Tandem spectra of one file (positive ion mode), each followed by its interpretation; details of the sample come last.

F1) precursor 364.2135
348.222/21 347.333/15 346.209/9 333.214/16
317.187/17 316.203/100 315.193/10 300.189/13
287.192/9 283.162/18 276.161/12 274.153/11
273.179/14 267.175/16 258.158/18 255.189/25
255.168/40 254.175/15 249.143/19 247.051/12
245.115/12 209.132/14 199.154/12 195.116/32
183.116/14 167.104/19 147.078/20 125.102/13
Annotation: Best ion formula, uncertain: C20H30NO5+. This scan alone may not settle the call. Retention time: 4.2 min.

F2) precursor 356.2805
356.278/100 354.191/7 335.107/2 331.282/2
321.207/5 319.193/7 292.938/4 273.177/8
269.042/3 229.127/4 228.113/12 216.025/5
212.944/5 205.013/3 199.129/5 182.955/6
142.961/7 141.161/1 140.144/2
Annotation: Best ion formula, uncertain: C20H38NO4+. This scan alone may not settle the call. Retention time: 4.2 min.

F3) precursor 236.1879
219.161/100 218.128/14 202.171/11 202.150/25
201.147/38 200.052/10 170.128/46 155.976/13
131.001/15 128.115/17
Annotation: Tentatively the lipid MG 8:0 (C11H22O4, [M+NH4]+). This scan alone may not settle the call. Estimated probability 0.63. Retention time: 4.3 min.
Peak assignments: 201.147: C11H21O3+ (loss of H2O + NH3) | 219.161: C11H23O4+ (loss of NH3)

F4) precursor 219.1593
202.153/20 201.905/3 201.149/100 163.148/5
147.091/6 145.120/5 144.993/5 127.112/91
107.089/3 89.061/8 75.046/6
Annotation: Tentatively the lipid MG 8:0 (C11H22O4, [M+H]+). Estimated probability 0.59. Retention time: 4.3 min.
Peak assignments: 89.061: C4H9O2+ (loss of C7H14O2) | 127.112: C8H15O+ (loss of C3H8O3) | 201.149: C11H21O3+ (loss of H2O)

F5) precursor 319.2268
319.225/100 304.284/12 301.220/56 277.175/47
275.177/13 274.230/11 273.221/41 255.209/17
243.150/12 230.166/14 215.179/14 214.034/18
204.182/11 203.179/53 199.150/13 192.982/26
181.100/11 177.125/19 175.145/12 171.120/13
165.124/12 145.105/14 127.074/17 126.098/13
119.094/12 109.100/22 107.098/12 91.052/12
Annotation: Ion C20H31O3+, likely [M+H]+ of C20H30O3; structure open. Retention time: 4.3 min.

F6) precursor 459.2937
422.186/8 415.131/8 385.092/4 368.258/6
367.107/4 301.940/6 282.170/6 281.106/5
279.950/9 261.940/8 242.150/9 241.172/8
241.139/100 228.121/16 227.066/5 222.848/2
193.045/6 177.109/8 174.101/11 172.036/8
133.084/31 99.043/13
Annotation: Tentatively the lipid MG 8:0 (C11H22O4, [2M+Na]+). Another ion of the same compound would help confirm this. Estimated probability 0.56. Retention time: 4.3 min.
Peak assignments: 133.084: C6H13O3+ | 241.139: C11H22NaO4+

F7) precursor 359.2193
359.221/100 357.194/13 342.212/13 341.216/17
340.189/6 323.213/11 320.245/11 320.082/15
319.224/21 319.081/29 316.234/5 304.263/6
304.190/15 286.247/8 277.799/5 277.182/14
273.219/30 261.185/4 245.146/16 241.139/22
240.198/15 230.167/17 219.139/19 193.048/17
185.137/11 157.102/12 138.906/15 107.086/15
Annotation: Best ion formula, uncertain: C20H32NaO4+. This scan alone may not settle the call. Retention time: 4.3 min.

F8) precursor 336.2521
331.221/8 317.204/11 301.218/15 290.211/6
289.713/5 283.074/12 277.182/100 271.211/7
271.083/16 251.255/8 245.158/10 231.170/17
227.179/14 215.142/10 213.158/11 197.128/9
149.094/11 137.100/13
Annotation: Best ion formula, uncertain: C20H34NO3+. Estimated probability 0.81. Retention time: 4.3 min.
Peak assignments: 227.179: C17H23+ (loss of C3H11NO3) | 277.182: C17H25O3+ (loss of C3H9N) | 290.211: C18H28NO2+ (loss of C2H6O) | 301.218: C20H29O2+ (loss of H2O + NH3)

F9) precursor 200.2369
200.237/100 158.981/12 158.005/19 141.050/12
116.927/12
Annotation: Best ion formula, uncertain: C13H30N+. Retention time: 4.3 min.

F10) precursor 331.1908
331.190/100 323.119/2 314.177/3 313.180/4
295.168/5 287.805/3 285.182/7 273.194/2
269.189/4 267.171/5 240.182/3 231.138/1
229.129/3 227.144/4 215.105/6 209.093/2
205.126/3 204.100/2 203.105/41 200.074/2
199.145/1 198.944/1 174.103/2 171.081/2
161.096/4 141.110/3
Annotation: Ion C20H27O4+, likely [M+H]+ of C20H26O4; structure open. Estimated probability 0.84. Retention time: 4.4 min.
Peak assignments: 161.096: C11H13O+ (loss of C9H14O3) | 171.081: C12H11O+ (loss of C8H16O3) | 203.105: C13H15O2+ (loss of C7H12O2) | 215.105: C14H15O2+ (loss of C6H12O2) | 227.144: C16H19O+ (loss of C4H8O3) | 269.189: C19H25O+ (loss of CH2O3) | 285.182: C19H25O2+ (loss of CH2O2) | 295.168: C20H23O2+ (loss of 2 H2O) | 313.180: C20H25O3+ (loss of H2O) | 331.190: C20H27O4+ precursor

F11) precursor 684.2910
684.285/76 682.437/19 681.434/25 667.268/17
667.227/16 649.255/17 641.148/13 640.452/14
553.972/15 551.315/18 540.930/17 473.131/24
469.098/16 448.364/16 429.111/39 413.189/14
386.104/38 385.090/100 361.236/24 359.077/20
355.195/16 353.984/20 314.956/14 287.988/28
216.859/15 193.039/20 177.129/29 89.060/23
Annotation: Formula candidates: C38H42N3O9+ (score 0.13, explains 82%). Precursor loses NH3 to 667.268, H2O + NH3 to 649.255. Fragments with one fitting formula: 89.060 C4H9O2+. Often a marker: 89.060 (polyethylene glycol unit); isomers are possible. Retention time: 4.4 min.

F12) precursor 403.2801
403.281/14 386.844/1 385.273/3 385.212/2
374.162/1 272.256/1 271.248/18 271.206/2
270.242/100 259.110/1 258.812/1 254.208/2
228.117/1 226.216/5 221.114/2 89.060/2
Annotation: Best ion formula, uncertain: C20H39N2O6+. Estimated probability 0.52. Retention time: 4.5 min.
Ranked candidates for C20H38N2O6 [M+H]+: 0.43 CCCCCCCCCCCC(=O)N(CCO)CCN(CC(=O)O)CC(=O)O | 0.57 other
Peak assignments: 226.216: C14H28NO+ (loss of C6H11NO5) | 270.242: C16H32NO2+ (loss of C4H7NO4) | 403.281: C20H39N2O6+ precursor

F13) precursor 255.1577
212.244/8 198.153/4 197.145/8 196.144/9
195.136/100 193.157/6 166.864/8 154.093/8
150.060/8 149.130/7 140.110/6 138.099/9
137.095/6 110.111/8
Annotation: Formula candidates: C14H23O4+ (score 0.20, explains 40%). Precursor loses C2H4O2 to 195.136. Retention time: 4.5 min.

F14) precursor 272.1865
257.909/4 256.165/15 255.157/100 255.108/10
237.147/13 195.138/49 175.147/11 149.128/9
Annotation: Best ion formula, uncertain: C14H26NO4+. Estimated probability 0.59. Retention time: 4.5 min.
Peak assignments: 175.147: C13H19+ (loss of CH7NO4) | 195.138: C12H19O2+ (loss of C2H7NO2) | 237.147: C14H21O3+ (loss of H2O + NH3) | 255.157: C14H23O4+ (loss of NH3)

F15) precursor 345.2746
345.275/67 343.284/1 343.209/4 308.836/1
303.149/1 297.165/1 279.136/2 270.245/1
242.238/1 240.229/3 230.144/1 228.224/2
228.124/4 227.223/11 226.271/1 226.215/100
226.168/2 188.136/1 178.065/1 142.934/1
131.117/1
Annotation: [M+H]+ of C18H36N2O4; a weak lead is CCCCCCCCCCCC(=O)NCCN(CCO)CC(=O)O or something close to it. Likely class: Carboxylic acids and derivatives. Estimated probability 0.69. Retention time: 4.6 min.
Ranked candidates for C18H36N2O4 [M+H]+: 0.69 CCCCCCCCCCCC(=O)NCCN(CCO)CC(=O)O | 0.31 other
Peak assignments: 226.215: C14H28NO+ (loss of C4H9NO3) | 345.275: C18H37N2O4+ precursor

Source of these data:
Sample origin: Homo sapiens
Acquired on: maXis
Preparation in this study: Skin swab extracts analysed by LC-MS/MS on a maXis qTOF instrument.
Sample: material: skin swab extract
Study: skin swabs
Tags: skin swabs, lesions
Repository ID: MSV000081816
